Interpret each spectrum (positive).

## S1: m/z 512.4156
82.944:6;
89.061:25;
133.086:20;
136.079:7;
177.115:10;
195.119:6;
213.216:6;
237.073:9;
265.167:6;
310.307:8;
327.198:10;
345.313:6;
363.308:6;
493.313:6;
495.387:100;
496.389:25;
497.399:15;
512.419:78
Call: [M+NH4]+ of C26H54O8; a weak lead is Dodecylheptaglycol, CCCCCCCCCCCCOCCOCCOCCOCCOCCOCCOCCO or something close to it. This scan alone may not settle the call. Confidence 0.55. RT = 6.6 min.
Peak assignments: m/z 89.061 C4H9O2+ | m/z 133.086 C6H13O3+ | m/z 363.308 C20H43O5+ | m/z 495.387 C26H55O8+ (NH3 lost) | m/z 512.419 C26H58NO8+ precursor
Ranked candidates for C26H54O8 [M+NH4]+: 0.55 Dodecylheptaglycol, CCCCCCCCCCCCOCCOCCOCCOCCOCCOCCOCCO | 0.45 something else

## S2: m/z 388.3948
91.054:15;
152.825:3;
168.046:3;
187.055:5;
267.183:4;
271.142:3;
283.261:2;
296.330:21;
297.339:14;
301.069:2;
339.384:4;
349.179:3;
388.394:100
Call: [M]+ of C27H50N; probably N-Benzyldimethylstearyl ammonium, CCCCCCCCCCCCCCCCCC[N+](C)(C)Cc1ccccc1 or a near isomer. Confidence 0.89. RT = 7.1 min.
Peak assignments: m/z 91.054 C7H7+ | m/z 296.330 C20H42N+ (C7H8 lost) | m/z 388.394 C27H50N+ precursor
Ranked candidates for C27H50N [M]+: 0.89 N-Benzyldimethylstearyl ammonium, CCCCCCCCCCCCCCCCCC[N+](C)(C)Cc1ccccc1 | 0.11 something else

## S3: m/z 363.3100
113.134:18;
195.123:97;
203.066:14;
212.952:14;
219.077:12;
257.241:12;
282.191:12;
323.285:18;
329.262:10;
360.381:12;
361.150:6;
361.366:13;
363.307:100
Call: [M+H]+ of C20H42O5; a weak lead is 3,6,9,12-Tetraoxatetracosan-1-ol, CCCCCCCCCCCCOCCOCCOCCOCCO or something close to it. RT = 6.6 min

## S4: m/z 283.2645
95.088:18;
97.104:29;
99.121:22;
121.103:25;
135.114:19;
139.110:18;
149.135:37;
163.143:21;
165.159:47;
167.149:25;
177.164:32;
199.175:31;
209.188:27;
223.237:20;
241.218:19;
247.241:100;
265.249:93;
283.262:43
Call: C18H35O2+; most likely C18H34O2 as [M+H]+. No structure assigned. Much of the strong signal is not assigned to this ion. RT = 7.6 min

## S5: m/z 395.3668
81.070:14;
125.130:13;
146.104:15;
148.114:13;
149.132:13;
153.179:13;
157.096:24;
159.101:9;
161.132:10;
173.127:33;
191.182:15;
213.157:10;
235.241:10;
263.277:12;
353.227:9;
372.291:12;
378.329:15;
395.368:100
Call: Tentative composition C29H47+. This scan alone may not settle the call. RT = 7.0 min

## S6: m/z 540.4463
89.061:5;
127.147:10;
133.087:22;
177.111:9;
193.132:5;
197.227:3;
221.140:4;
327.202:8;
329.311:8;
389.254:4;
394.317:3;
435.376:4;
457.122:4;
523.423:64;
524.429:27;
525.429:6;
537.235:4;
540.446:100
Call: [M+NH4]+ of C28H58O8; a weak lead is CCCCCCCCCCCCCCOCCOCCOCCOCCOCCOCCOCCO or something close to it. Confidence 0.59. RT = 7.2 min.
Peak assignments: m/z 127.147 C9H19+ | m/z 197.227 C14H29+ | m/z 327.202 C14H31O8+ | m/z 394.317 C20H44NO6+ | m/z 523.423 C28H59O8+ (NH3 lost) | m/z 540.446 C28H62NO8+ precursor
Ranked candidates for C28H58O8 [M+NH4]+: 0.59 CCCCCCCCCCCCCCOCCOCCOCCOCCOCCOCCOCCO | 0.41 something else

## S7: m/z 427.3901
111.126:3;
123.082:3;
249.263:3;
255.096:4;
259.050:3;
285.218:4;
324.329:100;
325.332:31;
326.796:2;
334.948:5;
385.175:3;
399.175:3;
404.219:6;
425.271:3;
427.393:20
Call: Ion formula C25H51N2O3+; adduct and structure open. This scan alone may not settle the call. RT = 6.4 min

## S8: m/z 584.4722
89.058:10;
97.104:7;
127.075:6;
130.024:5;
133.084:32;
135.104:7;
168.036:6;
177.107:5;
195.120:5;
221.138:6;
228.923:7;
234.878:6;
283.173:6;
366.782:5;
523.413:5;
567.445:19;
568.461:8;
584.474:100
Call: Tentative composition C30H66NO9+. RT = 7.2 min

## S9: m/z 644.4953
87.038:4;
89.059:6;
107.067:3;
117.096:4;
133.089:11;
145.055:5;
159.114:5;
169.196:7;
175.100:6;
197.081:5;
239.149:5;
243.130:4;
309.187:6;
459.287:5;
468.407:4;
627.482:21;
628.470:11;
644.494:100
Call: Ion formula C32H70NO11+; adduct and structure open. This scan alone may not settle the call. RT = 6.5 min

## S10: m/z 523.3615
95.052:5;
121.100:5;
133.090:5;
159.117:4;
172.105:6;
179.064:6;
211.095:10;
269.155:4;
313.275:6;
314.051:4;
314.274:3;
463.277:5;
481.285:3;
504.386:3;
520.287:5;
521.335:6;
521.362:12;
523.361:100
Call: Ion formula C28H52NaO7+; adduct and structure open. This scan alone may not settle the call. RT = 7.6 min

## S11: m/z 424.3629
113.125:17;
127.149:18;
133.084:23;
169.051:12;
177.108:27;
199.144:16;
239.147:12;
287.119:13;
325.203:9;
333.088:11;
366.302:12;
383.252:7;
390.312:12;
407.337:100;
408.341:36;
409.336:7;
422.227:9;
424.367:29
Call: [M+NH4]+ of C22H46O6; probably Laureth-5, CCCCCCCCCCCCOCCOCCOCCOCCOCCO or a near isomer. RT = 6.6 min

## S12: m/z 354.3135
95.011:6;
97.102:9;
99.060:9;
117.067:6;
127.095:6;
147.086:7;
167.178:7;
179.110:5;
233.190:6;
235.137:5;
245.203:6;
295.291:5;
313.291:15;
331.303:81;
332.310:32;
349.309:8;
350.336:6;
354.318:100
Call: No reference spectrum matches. No confident formula. By mass alone: 167.178 C12H23+, 97.102 C7H13+. RT = 7.3 min

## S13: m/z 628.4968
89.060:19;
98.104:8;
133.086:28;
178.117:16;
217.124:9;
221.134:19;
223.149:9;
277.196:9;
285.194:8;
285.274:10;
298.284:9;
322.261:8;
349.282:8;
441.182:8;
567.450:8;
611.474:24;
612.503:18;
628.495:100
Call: Tentative composition C32H70NO10+. Confidence 0.75. RT = 7.2 min.
Peak assignments: m/z 89.060 C4H9O2+ | m/z 133.086 C6H13O3+ | m/z 217.124 C14H17O2+ | m/z 223.149 C17H19+ | m/z 277.196 C21H25+ | m/z 322.261 C16H36NO5+ | m/z 567.450 C30H63O9+ (C2H7NO lost) | m/z 611.474 C32H67O10+ (NH3 lost) | m/z 628.495 C32H70NO10+ precursor

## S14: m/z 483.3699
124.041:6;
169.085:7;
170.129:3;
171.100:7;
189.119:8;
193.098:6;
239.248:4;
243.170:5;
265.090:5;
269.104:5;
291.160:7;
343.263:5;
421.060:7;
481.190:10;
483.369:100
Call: Tentative composition C28H51O6+. Possibly formed in the source. RT = 7.7 min

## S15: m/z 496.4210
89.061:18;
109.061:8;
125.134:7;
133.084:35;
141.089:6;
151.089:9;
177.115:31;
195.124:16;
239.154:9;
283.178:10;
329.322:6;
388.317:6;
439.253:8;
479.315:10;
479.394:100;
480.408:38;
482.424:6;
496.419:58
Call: Tentative composition C26H58NO7+. Confidence 0.75. RT = 7.2 min.
Peak assignments: m/z 195.124 C11H17NO2+• | m/z 479.394 C26H55O7+ (NH3 lost) | m/z 496.419 C26H58NO7+ precursor

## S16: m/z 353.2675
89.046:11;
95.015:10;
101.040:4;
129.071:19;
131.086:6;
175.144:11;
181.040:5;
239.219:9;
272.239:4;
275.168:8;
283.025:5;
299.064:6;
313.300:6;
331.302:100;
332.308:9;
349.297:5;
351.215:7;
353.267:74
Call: Tentative composition C19H38NaO4+. This ion alone may not settle the call. Much of the strong signal is not assigned to this ion. RT = 7.1 min

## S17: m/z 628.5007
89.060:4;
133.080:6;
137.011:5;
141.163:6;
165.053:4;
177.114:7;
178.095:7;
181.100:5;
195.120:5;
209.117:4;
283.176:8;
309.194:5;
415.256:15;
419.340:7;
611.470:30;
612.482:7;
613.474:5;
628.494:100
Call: Tentative composition C32H70NO10+. This scan alone may not settle the call. Confidence 0.73. RT = 7.2 min.
Peak assignments: m/z 89.060 C4H9O2+ | m/z 141.163 C10H21+ | m/z 177.114 C11H15NO+• | m/z 181.100 C14H13+ | m/z 209.117 C12H17O3+ | m/z 283.176 C12H27O7+ | m/z 309.194 C17H27NO4+• | m/z 415.256 C18H39O10+ | m/z 611.470 C32H67O10+ (NH3 lost) | m/z 628.494 C32H70NO10+ precursor

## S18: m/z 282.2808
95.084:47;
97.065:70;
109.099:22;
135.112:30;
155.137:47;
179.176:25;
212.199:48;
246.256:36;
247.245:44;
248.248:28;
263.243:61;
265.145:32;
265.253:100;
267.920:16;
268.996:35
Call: Tentative composition C18H36NO+. This scan alone may not settle the call. RT = 7.2 min

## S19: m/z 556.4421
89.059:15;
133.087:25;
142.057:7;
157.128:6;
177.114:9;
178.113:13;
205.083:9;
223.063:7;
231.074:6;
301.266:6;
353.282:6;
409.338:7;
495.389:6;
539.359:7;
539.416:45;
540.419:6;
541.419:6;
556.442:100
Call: Tentative composition C28H62NO9+. This scan alone may not settle the call. RT = 6.6 min

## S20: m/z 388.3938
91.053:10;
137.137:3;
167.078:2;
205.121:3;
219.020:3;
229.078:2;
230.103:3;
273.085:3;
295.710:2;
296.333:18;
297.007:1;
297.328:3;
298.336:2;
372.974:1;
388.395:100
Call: Ion formula C27H50N+; adduct and structure open. RT = 7.1 min

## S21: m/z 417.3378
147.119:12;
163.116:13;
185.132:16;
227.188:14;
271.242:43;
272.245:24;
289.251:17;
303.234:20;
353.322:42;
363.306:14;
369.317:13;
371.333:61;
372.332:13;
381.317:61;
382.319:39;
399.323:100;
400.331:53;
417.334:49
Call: Tentative composition C27H45O3+. Confidence 0.68. RT = 7.3 min.
Peak assignments: m/z 185.132 C14H17+ | m/z 271.242 C20H31+ | m/z 289.251 C20H33O+ | m/z 303.234 C20H31O2+ | m/z 353.322 C26H41+ (CH2O2 + H2O lost) | m/z 363.306 C27H39+ (3 H2O lost) | m/z 369.317 C26H41O+ (CH4O2 lost) | m/z 371.333 C26H43O+ (CH2O2 lost) | m/z 381.317 C27H41O+ (2 H2O lost) | m/z 399.323 C27H43O2+ (H2O lost) | m/z 400.331 C27H44O2+• | m/z 417.334 C27H45O3+ precursor
Ranked candidates for C27H44O3 [M+H]+: 0.16 CC(C)CCCC(C)C1CCC2C(CC(=O)O)C(C3(C)CCC=CC3=O)CCC12C | 0.07 5alpha,8alpha-epidioxycholest-6-en-3beta-ol, CC(C)CCCC(C)C1CCC2C1(C)CCC1C23C=CC2(CC(O)CCC12C)OO3 | 0.06 CC(C)CCCC(C)C1CCC2C3CC(=O)OC4CC(=O)CCC4(C)C3CCC12C | 0.04 CCCCCCCCC1CCC2C(=CC=O)C(C3(C)CCC(O)CC3=O)CCC12C | 0.67 something else

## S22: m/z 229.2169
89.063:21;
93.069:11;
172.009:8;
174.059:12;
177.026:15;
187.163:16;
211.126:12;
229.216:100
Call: Ion formula C14H29O2+; adduct and structure open. This scan alone may not settle the call. RT = 6.9 min

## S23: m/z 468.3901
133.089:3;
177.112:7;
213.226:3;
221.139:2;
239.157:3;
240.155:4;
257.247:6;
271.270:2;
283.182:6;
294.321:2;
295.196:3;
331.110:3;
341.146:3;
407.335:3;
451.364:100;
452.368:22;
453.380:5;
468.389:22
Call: C24H54NO7+; most likely C24H50O7 as [M+NH4]+. No structure assigned. This scan alone may not settle the call. Confidence 0.70. RT = 6.6 min.
Peak assignments: m/z 257.247 C16H33O2+ | m/z 451.364 C24H51O7+ (NH3 lost) | m/z 468.389 C24H54NO7+ precursor
Ranked candidates for C24H50O7 [M+NH4]+: 0.24 Hexaethylene glycol monododecyl ether, CCCCCCCCCCCCOCCOCCOCCOCCOCCOCCO | 0.76 something else

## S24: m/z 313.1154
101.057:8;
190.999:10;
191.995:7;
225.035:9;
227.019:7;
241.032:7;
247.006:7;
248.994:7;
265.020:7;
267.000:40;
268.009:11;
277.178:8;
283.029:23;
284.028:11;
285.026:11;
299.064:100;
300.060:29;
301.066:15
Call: Reads as siloxane background ion. Confidence 0.95. RT = 7.1 min

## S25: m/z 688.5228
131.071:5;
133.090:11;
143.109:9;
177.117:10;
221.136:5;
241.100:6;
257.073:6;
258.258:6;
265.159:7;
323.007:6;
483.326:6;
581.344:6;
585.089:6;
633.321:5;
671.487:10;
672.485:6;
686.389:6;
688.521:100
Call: Tentative composition C34H74NO12+. This scan alone may not settle the call. RT = 6.5 min

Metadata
Organism or sample type: Homo sapiens
Mass spectrometer: maXis
Preparation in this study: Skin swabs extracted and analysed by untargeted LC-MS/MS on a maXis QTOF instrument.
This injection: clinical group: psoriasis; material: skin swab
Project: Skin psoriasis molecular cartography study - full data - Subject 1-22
